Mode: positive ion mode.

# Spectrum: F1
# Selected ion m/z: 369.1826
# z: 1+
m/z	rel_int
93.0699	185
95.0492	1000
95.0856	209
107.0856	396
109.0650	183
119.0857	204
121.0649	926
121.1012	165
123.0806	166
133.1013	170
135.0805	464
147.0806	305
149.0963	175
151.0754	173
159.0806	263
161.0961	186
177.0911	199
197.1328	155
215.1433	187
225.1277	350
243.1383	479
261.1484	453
Formula candidates: C19H30O5P+ (score 0.76, explains 100%). If right, neutral C19H29O5P, [M+H]+. Under C19H30O5P+: peaks explained: 243.1383 C16H19O2+, 225.1277 C16H17O+, 135.0805 C9H11O+, 121.0649 C8H9O+, 107.0856 C8H11+, 95.0492 C6H7O+. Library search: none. Eluted at 10.1 min.

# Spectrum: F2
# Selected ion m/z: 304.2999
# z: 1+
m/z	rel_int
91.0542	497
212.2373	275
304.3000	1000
[M]+ of C21H38N: Benzododecinium, CCCCCCCCCCCC[N+](C)(C)Cc1ccccc1, or an isomer much like it. Eluted at 10.1 min.
Possible structures for C21H38N [M]+ (probability): Benzododecinium, CCCCCCCCCCCC[N+](C)(C)Cc1ccccc1 (0.97); not listed (0.03)

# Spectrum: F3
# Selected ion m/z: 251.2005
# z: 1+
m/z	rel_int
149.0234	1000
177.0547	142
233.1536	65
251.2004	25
Composition C16H27O2+; not identified further. A better scan would help confirm this. Much of the strong signal is not assigned to this ion. Eluted at 10.1 min.

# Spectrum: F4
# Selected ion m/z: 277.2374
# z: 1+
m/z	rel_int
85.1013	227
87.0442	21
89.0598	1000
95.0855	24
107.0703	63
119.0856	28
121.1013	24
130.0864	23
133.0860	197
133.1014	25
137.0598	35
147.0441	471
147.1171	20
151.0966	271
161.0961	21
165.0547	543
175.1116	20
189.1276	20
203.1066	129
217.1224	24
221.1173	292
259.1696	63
Tentatively 2-[2-(2-nonoxyethoxy)ethoxy]ethanol, CCCCCCCCCOCCOCCOCCO (C15H32O4, [M+H]+). Likely class: Organooxygen compounds. Eluted at 10.0 min.
Possible structures for C15H32O4 [M+H]+ (probability): 2-[2-(2-nonoxyethoxy)ethoxy]ethanol, CCCCCCCCCOCCOCCOCCO (0.61); not listed (0.39)

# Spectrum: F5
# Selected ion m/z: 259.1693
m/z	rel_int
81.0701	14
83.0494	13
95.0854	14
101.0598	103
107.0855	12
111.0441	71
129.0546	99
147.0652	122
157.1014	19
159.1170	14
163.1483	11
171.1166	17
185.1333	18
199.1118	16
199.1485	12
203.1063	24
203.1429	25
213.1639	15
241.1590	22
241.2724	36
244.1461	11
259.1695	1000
Mass differences fit H2O to 241.1590, CH2O2 to 213.1639, C4H8 to 203.1063, C2H4O2 to 199.1485. Ion formula probably C17H23O2+. The call may need more than this one scan. Eluted at 10.1 min.

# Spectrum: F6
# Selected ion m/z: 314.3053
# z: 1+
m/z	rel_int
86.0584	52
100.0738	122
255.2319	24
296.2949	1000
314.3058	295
Mass differences fit H2O to 296.2949. Composition C19H40NO2+; not identified further. A better scan would help confirm this. Eluted at 10.1 min.

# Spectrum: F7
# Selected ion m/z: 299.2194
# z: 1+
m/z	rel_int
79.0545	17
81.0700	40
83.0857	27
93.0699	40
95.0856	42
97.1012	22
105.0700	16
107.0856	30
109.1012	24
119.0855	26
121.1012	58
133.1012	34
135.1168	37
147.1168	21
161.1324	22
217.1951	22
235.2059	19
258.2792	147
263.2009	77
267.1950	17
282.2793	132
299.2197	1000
Likely formula C15H32O4 ([M+Na]+, ion C15H32NaO4+). This ion alone may not settle the call. Eluted at 10.0 min.

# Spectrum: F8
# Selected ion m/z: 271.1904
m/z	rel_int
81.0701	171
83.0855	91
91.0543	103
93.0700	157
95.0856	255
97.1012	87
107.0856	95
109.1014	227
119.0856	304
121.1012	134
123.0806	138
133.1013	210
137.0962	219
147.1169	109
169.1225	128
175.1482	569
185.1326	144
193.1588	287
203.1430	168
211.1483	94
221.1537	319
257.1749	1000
Tentatively the lipid FA 14:2;O2 methyl ester (C15H26O4, [M+H]+). Eluted at 10.0 min.

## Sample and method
Source given for the study: environmental samples
Mass spectrometer: Q Exactive
Method: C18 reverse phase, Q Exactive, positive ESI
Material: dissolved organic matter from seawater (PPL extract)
Extract: solid phase extraction (PPL), methanol
Study: Lab ETNP 2017 and 2018
Tags: DOM, marine metabolomes
